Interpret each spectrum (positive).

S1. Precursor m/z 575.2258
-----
365.1339 | 100 (C20H22NaO5+)
337.1025 | 73 (C18H18NaO5+)
261.1096 | 44 (C13H18NaO4+)
338.1001 | 12 (C16H18O8+•)
253.0139 | 8
440.2055 | 7
151.9323 | 7
337.0601 | 6
165.0155 | 6 (C6H6NaO4+)
394.7653 | 6
265.0114 | 5
523.7329 | 5
217.9389 | 5
263.7751 | 5
284.1842 | 5
366.1294 | 5
389.2490 | 5
411.1163 | 5
-----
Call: Ion formula probably C31H36NaO9+. A better scan would help confirm this. (p = 0.73). Retention time: 13.7 min.

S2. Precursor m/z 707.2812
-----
365.1330 | 100
366.1396 | 41 (C29H18+•)
337.1045 | 15
514.9783 | 11
323.2563 | 10
428.0529 | 10
367.4022 | 9
618.7466 | 9
460.1467 | 8
551.0062 | 8
488.9344 | 8
609.7065 | 7
498.9060 | 6
149.0509 | 6
338.0982 | 6
371.0815 | 6
362.0977 | 6
634.8004 | 6
-----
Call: Tentatively Di(propylene glycol) dibenzoate, CC(COCC(C)OC(=O)c1ccccc1)OC(=O)c1ccccc1 or a related isomer (C20H22O5, [2M+Na]+). Another ion of the same compound would help confirm this. (p = 0.62). Retention time: 13.9 min.

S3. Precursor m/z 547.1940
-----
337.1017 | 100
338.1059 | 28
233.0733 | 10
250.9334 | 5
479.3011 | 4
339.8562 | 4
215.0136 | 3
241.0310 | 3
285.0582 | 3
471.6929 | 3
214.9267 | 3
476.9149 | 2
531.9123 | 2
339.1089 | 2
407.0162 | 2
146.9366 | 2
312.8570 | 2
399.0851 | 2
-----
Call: Tentative formulas, best first: C23H35N2O11S+, score 0.10. Retention time: 13.4 min.

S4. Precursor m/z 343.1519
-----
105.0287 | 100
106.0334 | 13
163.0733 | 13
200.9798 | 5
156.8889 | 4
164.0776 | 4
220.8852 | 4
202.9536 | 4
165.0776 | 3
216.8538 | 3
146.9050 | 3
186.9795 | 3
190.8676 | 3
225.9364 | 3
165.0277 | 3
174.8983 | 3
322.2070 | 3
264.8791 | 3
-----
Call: Ion formula probably C20H23O5+. Much of the strong signal is not assigned to this ion. Retention time: 13.7 min.

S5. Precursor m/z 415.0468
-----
149.0563 | 100
105.0289 | 68 (C2H5N2O3+)
212.9833 | 29
200.9802 | 24 (C5H2ClN4O3+)
283.0264 | 23
128.9602 | 16 (C4ClNO2+•)
399.0664 | 14
177.0016 | 14 (C3H3N3O6+•)
238.9954 | 13 (C8H4ClN4O3+ loss of C7H12O3S)
284.8011 | 13
151.9770 | 12
215.0205 | 12 (C8H8ClN2O3+)
220.9907 | 11
115.9746 | 11 (C3O5+•)
263.8952 | 11
214.9771 | 10 (C5H8ClO5S+)
215.0746 | 10 (C13H13NS+•)
131.9731 | 10
-----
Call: Ion formula probably C15H16ClN4O6S+. (p = 0.52). Retention time: 13.5 min.
Ranked candidates for C15H15ClN4O6S [M+H]+: 0.50 CCOC(=O)c1ccccc1S(=O)(=O)NC(=O)Nc1nc(Cl)cc(OC)n1; 0.50 not listed

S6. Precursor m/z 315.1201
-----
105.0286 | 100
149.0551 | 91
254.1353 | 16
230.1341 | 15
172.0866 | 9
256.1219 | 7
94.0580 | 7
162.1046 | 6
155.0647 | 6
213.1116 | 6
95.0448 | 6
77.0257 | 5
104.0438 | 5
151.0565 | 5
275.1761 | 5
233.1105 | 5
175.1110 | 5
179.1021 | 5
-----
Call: [M+H]+ of C18H18O5; best candidate, uncertain: Diethylene glycol dibenzoate, O=C(OCCOCCOC(=O)c1ccccc1)c1ccccc1. Much of the strong signal is not assigned to this ion. Retention time: 13.3 min.

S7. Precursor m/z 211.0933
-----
105.0305 | 100 (C5H6NaO+ loss of C4H10O3)
181.0288 | 27
199.0458 | 27
149.0599 | 16
131.9673 | 12
206.9291 | 10
154.9600 | 9
114.9631 | 9
190.9479 | 9
129.9753 | 9
151.0674 | 8
208.8641 | 8
130.0334 | 8
161.8672 | 8
193.1420 | 8
168.9194 | 8
152.8969 | 7
106.0320 | 7
-----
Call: Ion formula probably C9H16NaO4+. (p = 0.53). Retention time: 13.6 min.
Ranked candidates for C9H16O4 [M+Na]+: 0.14 Methyl 5-acetoxyhexanoate, COC(=O)CCCC(C)OC(C)=O; 0.86 not listed

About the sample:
Source: Homo sapiens
Acquired on: maXis
Study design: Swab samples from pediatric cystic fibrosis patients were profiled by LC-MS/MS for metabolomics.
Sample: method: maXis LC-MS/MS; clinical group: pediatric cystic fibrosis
Study: Pediatric CF samples
Tags: Cystic fibrosis, pediatric
